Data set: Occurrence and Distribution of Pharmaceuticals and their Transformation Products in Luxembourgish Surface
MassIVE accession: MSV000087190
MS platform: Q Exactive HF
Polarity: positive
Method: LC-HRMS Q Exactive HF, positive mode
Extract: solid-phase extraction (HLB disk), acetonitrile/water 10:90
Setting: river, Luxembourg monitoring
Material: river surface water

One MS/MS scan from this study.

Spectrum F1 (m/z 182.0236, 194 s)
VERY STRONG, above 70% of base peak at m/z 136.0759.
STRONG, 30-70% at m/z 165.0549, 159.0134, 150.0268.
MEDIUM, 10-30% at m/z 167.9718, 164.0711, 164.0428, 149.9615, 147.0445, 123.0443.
Reads as iron adduct ion (FeC4H14O4+). This scan alone may not settle the call.
